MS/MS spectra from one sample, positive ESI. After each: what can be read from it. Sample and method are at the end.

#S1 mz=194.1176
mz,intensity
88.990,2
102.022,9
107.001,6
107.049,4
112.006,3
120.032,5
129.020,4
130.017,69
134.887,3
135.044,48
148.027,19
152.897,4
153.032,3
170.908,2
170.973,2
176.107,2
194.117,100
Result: Best ion formula, uncertain: C11H16NO2+. Retention time: 0.7 min.

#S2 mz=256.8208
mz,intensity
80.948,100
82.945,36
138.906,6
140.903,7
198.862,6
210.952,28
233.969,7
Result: Likely inorganic or metal-containing ion. Retention time: 0.7 min.

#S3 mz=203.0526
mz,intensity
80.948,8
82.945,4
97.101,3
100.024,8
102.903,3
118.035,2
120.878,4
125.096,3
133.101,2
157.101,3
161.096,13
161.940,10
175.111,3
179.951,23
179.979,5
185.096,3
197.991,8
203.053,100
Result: Best ion formula, uncertain: C6H12NaO6+. A better scan would help confirm this. Retention time: 0.7 min.

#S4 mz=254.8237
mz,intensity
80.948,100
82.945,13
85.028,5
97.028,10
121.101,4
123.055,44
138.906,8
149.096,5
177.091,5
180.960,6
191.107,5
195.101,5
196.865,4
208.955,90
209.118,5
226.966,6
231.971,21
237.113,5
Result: Likely inorganic or metal-containing ion. Retention time: 0.7 min.

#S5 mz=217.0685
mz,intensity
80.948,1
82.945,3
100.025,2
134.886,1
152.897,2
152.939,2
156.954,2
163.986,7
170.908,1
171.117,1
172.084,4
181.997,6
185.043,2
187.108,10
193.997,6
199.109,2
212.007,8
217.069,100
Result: Likely inorganic or metal-containing ion. A better scan would help confirm this. Retention time: 0.7 min.

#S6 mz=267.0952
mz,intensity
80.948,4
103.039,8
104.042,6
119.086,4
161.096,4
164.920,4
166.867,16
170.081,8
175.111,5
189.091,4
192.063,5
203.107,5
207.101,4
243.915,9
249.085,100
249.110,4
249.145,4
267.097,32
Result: Best ion formula, uncertain: C10H16N2NaO5+. Retention time: 0.7 min.
Peaks: 267.097 C10H16N2NaO5+ (precursor) | 249.085 C10H14N2NaO4+ (H2O lost) | 192.063 C8H11NNaO3+ (C2H5NO2 lost) | 170.081 C8H12NO3+ (C2H4NNaO2 lost) | 103.039 C4H7O3+

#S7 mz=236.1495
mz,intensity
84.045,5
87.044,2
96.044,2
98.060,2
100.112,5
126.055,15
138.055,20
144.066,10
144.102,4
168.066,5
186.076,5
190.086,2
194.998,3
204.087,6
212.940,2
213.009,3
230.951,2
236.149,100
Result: Small ions: 144.102 C7H14NO2+, 100.112 C6H14N+, 87.044 C4H7O2+. Retention time: 0.7 min.

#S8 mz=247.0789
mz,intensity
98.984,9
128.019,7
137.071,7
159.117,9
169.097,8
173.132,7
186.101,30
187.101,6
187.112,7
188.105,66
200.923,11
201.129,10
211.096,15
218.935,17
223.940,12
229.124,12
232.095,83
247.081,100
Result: Small ions: 159.117 C12H15+, 137.071 C7H9N2O+. Retention time: 0.7 min.

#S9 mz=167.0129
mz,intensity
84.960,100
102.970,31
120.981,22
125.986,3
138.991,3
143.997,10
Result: Likely inorganic or metal-containing ion. Retention time: 0.7 min.

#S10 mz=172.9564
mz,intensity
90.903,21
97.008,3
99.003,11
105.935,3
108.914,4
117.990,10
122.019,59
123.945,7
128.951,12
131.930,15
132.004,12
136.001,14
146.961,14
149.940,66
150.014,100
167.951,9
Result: Likely inorganic or metal-containing ion. Retention time: 0.7 min.

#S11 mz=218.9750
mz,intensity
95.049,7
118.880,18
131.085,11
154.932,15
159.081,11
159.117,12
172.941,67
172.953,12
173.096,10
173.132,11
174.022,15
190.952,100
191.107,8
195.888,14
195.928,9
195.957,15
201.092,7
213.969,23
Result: Likely inorganic or metal-containing ion. Retention time: 0.8 min.

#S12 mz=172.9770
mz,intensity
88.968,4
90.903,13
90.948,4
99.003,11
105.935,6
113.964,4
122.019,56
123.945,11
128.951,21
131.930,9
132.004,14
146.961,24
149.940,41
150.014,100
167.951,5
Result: Likely inorganic or metal-containing ion. Retention time: 0.8 min.

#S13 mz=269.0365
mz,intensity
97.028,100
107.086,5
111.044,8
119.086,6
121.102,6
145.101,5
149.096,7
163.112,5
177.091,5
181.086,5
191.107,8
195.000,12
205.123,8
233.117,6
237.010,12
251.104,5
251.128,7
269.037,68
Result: Losses from the precursor: CH4O to 237.010. Candidate ion formulas, none certain: C16H10ClO2+ (34% of fragment height); C15H10O3P+ (34% of fragment height). Retention time: 0.9 min.

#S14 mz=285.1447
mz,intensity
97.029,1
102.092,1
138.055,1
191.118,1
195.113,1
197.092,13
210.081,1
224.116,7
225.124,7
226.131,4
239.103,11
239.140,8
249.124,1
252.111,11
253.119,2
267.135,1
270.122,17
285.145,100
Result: Likely Palythene, CC=CNC1=C(OC)C(=NCC(=O)O)CC(O)(CO)C1 (C13H20N2O5, [M+H]+). Likely class: Carboxylic acids and derivatives. Retention time: 0.9 min.
Ranked candidates for C13H20N2O5 [M+H]+: Palythene, CC=CNC1=C(OC)C(=NCC(=O)O)CC(O)(CO)C1 0.76 | not listed 0.24
Peaks: 285.145 C13H21N2O5+ (precursor) | 270.122 C12H18N2O5+• | 253.119 C12H17N2O4+ (CH4O lost) | 252.111 C12H16N2O4+• | 249.124 C13H17N2O3+ (2 H2O lost) | 239.140 C12H19N2O3+ (CH2O2 lost) | 239.103 C11H15N2O4+ (C2H6O lost) | 226.131 C11H18N2O3+• | 225.124 C11H17N2O3+ (C2H4O2 lost) | 224.116 C11H16N2O3+• | 197.092 C9H13N2O3+ (C4H8O2 lost) | 195.113 C10H15N2O2+ (C3H6O3 lost) | 191.118 C11H15N2O+ (C2H6O4 lost) | 138.055 C7H8NO2+ | 102.092 C5H12NO+ | 97.029 C5H5O2+

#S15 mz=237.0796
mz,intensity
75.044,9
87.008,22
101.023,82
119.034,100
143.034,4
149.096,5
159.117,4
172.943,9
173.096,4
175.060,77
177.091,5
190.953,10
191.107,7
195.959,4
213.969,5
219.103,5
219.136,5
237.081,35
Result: Small ions: 119.034 C4H7O4+, 101.023 C4H5O3+, 87.008 C3H3O3+, 75.044 C3H7O2+. Candidate ion formulas, none certain: C9H17O5S+ (60% of fragment height). Retention time: 0.9 min.

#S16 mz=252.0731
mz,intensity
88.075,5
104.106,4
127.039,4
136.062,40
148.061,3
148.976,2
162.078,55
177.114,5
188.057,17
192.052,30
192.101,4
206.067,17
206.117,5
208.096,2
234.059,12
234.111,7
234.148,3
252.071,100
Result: Losses from the precursor: CH2O2 to 206.067, C2H4O2 to 192.052, CH2O2 + H2O to 188.057. Candidate ion formulas, none certain: C9H10N5O4+ (53% of fragment height). The first would be C9H9N5O4 as [M+H]+. If C9H10N5O4+: fragments: 206.067 C8H8N5O2+, 192.052 C7H6N5O2+, 188.057 C8H6N5O+, 162.078 C7H8N5+, 136.062 C5H6N5+, 127.039 C6H7O3+. Retention time: 1.0 min.

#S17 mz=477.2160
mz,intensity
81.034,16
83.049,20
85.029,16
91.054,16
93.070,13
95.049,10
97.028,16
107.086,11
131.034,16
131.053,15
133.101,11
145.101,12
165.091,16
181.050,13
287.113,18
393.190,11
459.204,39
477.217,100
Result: Small ions: 145.101 C11H13+, 133.101 C10H13+, 131.034 C5H7O4+, 107.086 C8H11+, 97.028 C5H5O2+, 95.049 C6H7O+, 93.070 C7H9+, 91.054 C7H7+, 85.029 C4H5O2+, 83.049 C5H7O+, 81.034 C5H5O+. Retention time: 1.0 min.

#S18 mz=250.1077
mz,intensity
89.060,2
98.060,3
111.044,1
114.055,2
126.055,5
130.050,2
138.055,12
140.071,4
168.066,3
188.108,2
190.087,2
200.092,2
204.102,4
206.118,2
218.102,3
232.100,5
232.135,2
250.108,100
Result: C13H16NO4+; most likely C13H15NO4 as [M+H]+. No structure assigned. Retention time: 1.0 min.
Peaks: 250.108 C13H16NO4+ (precursor) | 206.118 C12H16NO2+ (CO2 lost) | 204.102 C12H14NO2+ (CH2O2 lost) | 200.092 C9H14NO4+ (C4H2 lost) | 190.087 C11H12NO2+ (C2H4O2 lost) | 188.108 C12H14NO+ (CH2O3 lost) | 168.066 C8H10NO3+ (C5H6O lost) | 140.071 C7H10NO2+ | 138.055 C7H8NO2+ | 130.050 C5H8NO3+ | 126.055 C6H8NO2+ | 114.055 C5H8NO2+ | 111.044 C6H7O2+ | 98.060 C5H8NO+ | 89.060 C4H9O2+

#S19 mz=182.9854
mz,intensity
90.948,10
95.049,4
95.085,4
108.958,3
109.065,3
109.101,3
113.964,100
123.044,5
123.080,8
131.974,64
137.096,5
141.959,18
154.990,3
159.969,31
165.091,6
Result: Likely inorganic or metal-containing ion. A better scan would help confirm this. Retention time: 1.0 min.

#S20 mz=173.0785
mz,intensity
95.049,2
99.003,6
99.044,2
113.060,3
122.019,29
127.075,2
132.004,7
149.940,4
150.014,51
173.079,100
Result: Best ion formula, uncertain: C6H14NaO4+. Retention time: 1.0 min.

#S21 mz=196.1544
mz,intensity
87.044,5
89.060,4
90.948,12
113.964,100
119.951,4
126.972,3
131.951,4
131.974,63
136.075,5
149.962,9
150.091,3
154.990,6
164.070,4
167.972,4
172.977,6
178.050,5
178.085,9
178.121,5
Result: Likely inorganic or metal-containing ion. Retention time: 1.0 min.

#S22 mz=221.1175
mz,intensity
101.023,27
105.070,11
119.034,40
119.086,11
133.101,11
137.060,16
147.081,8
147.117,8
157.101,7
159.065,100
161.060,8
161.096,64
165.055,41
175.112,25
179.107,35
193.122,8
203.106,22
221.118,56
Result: Ion formula C13H17O3+; adduct and structure open. Retention time: 1.1 min.
Peaks: 221.118 C13H17O3+ (precursor) | 203.106 C13H15O2+ (H2O lost) | 193.122 C12H17O2+ (CO lost) | 179.107 C11H15O2+ (C2H2O lost) | 175.112 C12H15O+ (CH2O2 lost) | 165.055 C9H9O3+ (C4H8 lost) | 161.096 C11H13O+ (C2H4O2 lost) | 161.060 C10H9O2+ (C3H8O lost) | 157.101 C12H13+ (CH2O2 + H2O lost) | 147.117 C11H15+ (C2H2O3 lost) | 147.081 C10H11O+ (C3H6O2 lost) | 137.060 C8H9O2+ (C5H8O lost) | 133.101 C10H13+ (C3H4O3 lost) | 119.086 C9H11+ | 105.070 C8H9+ | 101.023 C4H5O3+

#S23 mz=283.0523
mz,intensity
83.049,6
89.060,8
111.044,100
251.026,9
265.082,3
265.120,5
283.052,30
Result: Small ions: 89.060 C4H9O2+, 83.049 C5H7O+. Candidate ion formulas, none certain: C17H12ClO2+ (51% of fragment height). Retention time: 1.1 min.

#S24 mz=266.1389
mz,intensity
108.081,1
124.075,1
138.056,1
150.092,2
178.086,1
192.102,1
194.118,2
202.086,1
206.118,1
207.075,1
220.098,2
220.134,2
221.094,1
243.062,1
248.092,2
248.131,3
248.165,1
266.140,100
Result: Best ion formula, uncertain: C14H20NO4+. Retention time: 1.1 min.
Peaks: 266.140 C14H20NO4+ (precursor) | 220.098 C12H14NO3+ (C2H6O lost) | 206.118 C12H16NO2+ (C2H4O2 lost) | 202.086 C12H12NO2+ (C2H8O2 lost) | 194.118 C11H16NO2+ (C3H4O2 lost) | 192.102 C11H14NO2+ (C3H6O2 lost) | 178.086 C10H12NO2+ (C4H8O2 lost) | 150.092 C9H12NO+ | 138.056 C7H8NO2+ | 124.075 C7H10NO+ | 108.081 C7H10N+

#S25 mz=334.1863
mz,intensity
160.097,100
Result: Small ions: 160.097 C7H14NO3+. Candidate ion formulas, none certain: C15H28NO7+ (73% of fragment height). Retention time: 1.2 min.

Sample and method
Source given for the study: environmental samples
Mass spectrometer: Q Exactive
Preparation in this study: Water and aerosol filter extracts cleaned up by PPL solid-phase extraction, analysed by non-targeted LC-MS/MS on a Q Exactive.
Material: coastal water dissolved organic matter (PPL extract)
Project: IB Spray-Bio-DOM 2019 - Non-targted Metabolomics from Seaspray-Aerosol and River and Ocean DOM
